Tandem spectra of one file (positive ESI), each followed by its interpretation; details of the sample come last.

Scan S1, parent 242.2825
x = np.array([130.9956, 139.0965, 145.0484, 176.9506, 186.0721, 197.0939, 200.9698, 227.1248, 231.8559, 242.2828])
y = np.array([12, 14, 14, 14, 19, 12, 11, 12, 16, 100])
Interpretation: Ion formula C16H36N+; adduct and structure open. This scan alone may not settle the call. tR 10.0 min.

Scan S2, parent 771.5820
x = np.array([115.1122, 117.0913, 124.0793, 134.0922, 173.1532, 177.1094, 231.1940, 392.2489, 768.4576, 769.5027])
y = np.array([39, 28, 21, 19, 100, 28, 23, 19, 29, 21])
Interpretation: Ion formula C40H83O13+; adduct and structure open. This scan alone may not settle the call. Some main peaks are unassigned, so the spectrum may be mixed. tR 7.7 min.

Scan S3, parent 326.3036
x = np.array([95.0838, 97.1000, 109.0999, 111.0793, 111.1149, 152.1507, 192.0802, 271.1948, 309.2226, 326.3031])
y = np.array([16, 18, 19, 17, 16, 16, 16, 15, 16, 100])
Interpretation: Tentative composition C20H40NO2+. tR 7.2 min.

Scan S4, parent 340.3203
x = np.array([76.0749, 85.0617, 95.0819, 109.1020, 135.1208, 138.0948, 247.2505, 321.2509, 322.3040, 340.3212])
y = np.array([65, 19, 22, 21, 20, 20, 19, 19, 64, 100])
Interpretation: Likely the lipid FA 18:1 amide of isopropanolamine (C21H41NO2, [M+H]+). Some main peaks are unassigned, so the spectrum may be mixed. tR 7.3 min.

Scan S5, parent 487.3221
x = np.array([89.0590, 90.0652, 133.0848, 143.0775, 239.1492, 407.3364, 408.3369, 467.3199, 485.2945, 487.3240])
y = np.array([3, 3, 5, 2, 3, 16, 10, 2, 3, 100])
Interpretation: Tentative composition C24H48NaO8+. This ion alone may not settle the call. tR 6.5 min.

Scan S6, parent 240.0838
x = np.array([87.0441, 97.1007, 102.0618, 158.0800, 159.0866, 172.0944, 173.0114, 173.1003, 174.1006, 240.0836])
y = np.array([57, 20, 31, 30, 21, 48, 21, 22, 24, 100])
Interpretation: Fragments with one fitting formula: 87.0441 C4H7O2+. tR 8.9 min.

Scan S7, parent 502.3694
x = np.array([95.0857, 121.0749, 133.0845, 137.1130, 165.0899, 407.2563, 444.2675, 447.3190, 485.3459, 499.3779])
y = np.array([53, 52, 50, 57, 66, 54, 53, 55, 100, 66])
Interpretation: Tentative composition C27H52NO7+. This scan alone may not settle the call. Some main peaks are unassigned, so the spectrum may be mixed. tR 6.8 min.

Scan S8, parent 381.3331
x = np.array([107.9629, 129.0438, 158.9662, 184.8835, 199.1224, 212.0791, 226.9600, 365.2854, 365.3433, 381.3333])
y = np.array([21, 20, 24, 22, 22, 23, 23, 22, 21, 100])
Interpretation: Tentative composition C22H46NaO3+. This ion alone may not settle the call. Some main peaks are unassigned, so the spectrum may be mixed. tR 9.0 min.

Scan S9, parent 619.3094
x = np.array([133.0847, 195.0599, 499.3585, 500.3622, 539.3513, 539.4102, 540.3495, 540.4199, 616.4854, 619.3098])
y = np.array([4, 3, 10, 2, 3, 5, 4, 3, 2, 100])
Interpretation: Mass differences fit SO3 to 539.3513. tR 6.7 min.

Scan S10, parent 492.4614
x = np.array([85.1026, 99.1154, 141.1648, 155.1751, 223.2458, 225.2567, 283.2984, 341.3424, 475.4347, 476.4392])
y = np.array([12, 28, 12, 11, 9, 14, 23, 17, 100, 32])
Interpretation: Mass differences fit NH3 to 475.4347. Fragments with one fitting formula: 141.1648 C10H21+, 99.1154 C7H15+. tR 9.5 min.

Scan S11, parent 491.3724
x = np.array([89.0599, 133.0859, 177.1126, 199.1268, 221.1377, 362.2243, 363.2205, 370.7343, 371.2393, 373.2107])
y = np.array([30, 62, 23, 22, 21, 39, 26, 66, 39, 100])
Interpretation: Tentative composition C30H51O5+. This scan alone may not settle the call. Some main peaks are unassigned, so the spectrum may be mixed. tR 8.0 min.

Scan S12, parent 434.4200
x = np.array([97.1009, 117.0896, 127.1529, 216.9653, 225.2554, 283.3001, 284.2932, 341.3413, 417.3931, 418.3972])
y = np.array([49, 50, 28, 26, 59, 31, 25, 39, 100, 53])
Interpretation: Ion formula C25H56NO4+; adduct and structure open. This scan alone may not settle the call. Some main peaks are unassigned, so the spectrum may be mixed. tR 9.3 min.

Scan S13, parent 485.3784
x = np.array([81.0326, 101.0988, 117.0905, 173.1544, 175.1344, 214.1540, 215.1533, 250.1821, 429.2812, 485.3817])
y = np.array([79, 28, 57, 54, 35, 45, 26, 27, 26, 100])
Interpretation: Tentative composition C26H54NaO6+. This ion alone may not settle the call. tR 8.3 min.

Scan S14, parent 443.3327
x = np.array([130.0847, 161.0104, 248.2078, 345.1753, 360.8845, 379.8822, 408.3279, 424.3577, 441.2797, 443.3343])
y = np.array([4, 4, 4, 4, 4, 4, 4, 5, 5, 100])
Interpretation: Ion formula C23H48NaO6+; adduct and structure open. This ion alone may not settle the call. tR 7.0 min.

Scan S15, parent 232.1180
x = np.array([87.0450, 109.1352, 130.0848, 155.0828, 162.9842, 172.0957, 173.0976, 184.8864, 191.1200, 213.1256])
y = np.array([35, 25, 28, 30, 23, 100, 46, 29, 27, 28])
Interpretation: Tentative composition C10H18NO5+. tR 8.9 min.

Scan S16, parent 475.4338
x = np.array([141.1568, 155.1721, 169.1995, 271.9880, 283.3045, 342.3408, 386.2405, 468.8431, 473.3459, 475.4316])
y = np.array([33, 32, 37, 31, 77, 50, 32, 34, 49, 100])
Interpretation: No annotation. tR 9.5 min.

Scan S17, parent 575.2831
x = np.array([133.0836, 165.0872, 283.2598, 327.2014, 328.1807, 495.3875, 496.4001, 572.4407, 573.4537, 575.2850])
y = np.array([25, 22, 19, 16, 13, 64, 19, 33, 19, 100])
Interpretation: No confident match or formula. tR 6.7 min.

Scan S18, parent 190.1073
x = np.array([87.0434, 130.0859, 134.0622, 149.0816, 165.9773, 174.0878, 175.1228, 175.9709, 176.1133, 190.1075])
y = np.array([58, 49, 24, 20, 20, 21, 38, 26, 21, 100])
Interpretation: Tentative composition C8H16NO4+. tR 9.9 min.

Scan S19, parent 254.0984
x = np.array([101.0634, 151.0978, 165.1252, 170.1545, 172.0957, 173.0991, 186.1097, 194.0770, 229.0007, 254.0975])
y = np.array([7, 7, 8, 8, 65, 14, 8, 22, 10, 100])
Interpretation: [M+Na]+ of C10H17NO5; best candidate, uncertain: 2-[acetyl(2-acetyloxyethyl)amino]ethyl acetate, CC(=O)OCCN(CCOC(C)=O)C(C)=O. This scan alone may not settle the call. Confidence 0.52. tR 9.2 min.
Candidates for C10H17NO5 [M+Na]+, with the chance of each: 2-[acetyl(2-acetyloxyethyl)amino]ethyl acetate, CC(=O)OCCN(CCOC(C)=O)C(C)=O 0.52 | none of these 0.48
Fragment ions: 254.0975 C10H17NNaO5+ precursor | 194.0770 C8H13NNaO3+ (loss of C2H4O2) | 151.0978 C6H15O4+

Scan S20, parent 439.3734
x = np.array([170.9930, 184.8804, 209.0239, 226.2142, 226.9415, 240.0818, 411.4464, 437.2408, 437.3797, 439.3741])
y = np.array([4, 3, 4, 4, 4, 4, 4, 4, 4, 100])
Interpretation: Tentative composition C25H52NaO4+. This ion alone may not settle the call. tR 9.2 min.

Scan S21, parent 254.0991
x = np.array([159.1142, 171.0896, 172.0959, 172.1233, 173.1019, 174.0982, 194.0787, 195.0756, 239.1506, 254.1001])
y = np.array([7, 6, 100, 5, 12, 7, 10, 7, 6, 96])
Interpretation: Ion C10H17NNaO5+, likely [M+Na]+ of C10H17NO5; structure open. This scan alone may not settle the call. Confidence 0.82. tR 9.8 min.
Candidates for C10H17NO5 [M+Na]+, with the chance of each: 2-[acetyl(2-acetyloxyethyl)amino]ethyl acetate, CC(=O)OCCN(CCOC(C)=O)C(C)=O 0.47 | none of these 0.53
Fragment ions: 254.1001 C10H17NNaO5+ precursor | 194.0787 C8H13NNaO3+ (loss of C2H4O2) | 172.0959 C8H14NO3+ (loss of C2H3NaO2)

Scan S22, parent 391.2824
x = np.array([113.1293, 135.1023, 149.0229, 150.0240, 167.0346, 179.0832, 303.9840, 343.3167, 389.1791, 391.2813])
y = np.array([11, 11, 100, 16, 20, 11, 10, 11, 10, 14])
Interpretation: Ion C24H39O4+, likely [M+H]+ of C24H38O4; structure open. Likely class: Benzene and substituted derivatives. Confidence 0.73. tR 8.8 min.
Fragment ions: 391.2813 C24H39O4+ precursor | 167.0346 C8H7O4+ | 149.0229 C8H5O3+ | 135.1023 C6H15O3+

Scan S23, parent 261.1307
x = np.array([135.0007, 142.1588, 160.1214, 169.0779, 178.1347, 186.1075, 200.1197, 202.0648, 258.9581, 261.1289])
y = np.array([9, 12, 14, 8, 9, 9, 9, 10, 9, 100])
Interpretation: Unknown. tR 9.5 min.

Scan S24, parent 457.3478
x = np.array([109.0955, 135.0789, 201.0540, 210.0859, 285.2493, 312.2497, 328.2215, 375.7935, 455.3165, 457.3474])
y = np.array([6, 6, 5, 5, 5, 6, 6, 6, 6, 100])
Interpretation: Tentative composition C24H50NaO6+. This ion alone may not settle the call. tR 7.5 min.

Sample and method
Organism or sample type: Homo sapiens
Mass spectrometer: maXis
Time: week 0
Method: C18 positive ESI, maXis Q-TOF
Clinical group: healthy
Treatment: personal products before study
Material: skin swab, Arm
Dataset: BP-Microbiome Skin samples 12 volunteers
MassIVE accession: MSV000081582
